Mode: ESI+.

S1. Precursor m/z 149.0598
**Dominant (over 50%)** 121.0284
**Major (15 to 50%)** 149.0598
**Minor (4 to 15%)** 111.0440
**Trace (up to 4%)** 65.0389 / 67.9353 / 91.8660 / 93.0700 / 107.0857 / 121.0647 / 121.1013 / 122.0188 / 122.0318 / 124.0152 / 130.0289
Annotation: Ion formula probably C9H9O2+. May be an in-source fragment. (p = 0.69). Observed at 5.0 min.
Annotated peaks: 111.0440 = C6H7O2+ (loss of C3H2) | 121.0284 = C7H5O2+ (loss of C2H4) | 149.0598 = precursor

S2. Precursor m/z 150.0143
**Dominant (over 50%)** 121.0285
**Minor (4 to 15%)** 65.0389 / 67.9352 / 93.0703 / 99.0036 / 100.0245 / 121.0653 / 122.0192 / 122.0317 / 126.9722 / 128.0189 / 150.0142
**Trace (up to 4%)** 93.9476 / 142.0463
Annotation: Losses from the precursor: CO to 122.0192. No confident formula. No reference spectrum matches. Observed at 5.0 min.

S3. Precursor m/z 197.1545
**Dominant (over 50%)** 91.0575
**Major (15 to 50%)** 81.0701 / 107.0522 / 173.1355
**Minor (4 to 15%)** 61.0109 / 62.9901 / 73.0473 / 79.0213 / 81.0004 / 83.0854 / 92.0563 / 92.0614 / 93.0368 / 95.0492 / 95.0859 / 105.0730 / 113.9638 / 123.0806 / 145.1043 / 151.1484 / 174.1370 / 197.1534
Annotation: Ion formula probably C12H21O2+. Some main peaks are unassigned, so the spectrum may be mixed. Observed at 5.5 min.

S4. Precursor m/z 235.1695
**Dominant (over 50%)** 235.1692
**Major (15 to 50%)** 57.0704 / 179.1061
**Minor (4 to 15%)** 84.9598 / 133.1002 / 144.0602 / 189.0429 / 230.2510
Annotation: Ion C15H23O2+, likely [M+H]+ of C15H22O2; structure open. This scan alone may not settle the call. (p = 0.81). Observed at 6.0 min.
Annotated peaks: 57.0704 = C4H9+ (loss of C11H14O2) | 179.1061 = C11H15O2+ (loss of C4H8) | 235.1692 = precursor

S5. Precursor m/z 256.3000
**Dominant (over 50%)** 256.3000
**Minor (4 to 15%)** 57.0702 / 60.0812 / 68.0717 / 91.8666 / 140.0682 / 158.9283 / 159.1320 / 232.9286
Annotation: Ion formula probably C17H38N+. Observed at 6.3 min.

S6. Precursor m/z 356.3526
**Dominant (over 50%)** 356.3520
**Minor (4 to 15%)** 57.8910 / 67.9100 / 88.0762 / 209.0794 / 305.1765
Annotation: Ion formula C22H46NO2+; adduct and structure open. Observed at 6.5 min.

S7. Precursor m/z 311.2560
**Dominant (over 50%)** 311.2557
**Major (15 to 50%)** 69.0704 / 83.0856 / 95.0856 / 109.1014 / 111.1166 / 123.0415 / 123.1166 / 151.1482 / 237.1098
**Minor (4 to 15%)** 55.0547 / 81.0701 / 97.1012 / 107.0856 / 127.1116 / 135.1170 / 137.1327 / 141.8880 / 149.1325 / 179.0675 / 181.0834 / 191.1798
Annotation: No confident formula. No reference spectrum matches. Observed at 7.4 min.

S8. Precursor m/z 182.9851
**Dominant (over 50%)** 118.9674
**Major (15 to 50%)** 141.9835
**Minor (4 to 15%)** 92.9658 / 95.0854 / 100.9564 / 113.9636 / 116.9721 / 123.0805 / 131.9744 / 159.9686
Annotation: Likely inorganic or metal-containing ion. (p = 0.80). Observed at 8.3 min.

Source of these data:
MS platform: Q Exactive
Method: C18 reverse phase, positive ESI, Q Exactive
Run type: blank
Project: SD Zoo - Rhino fecal samples 2019
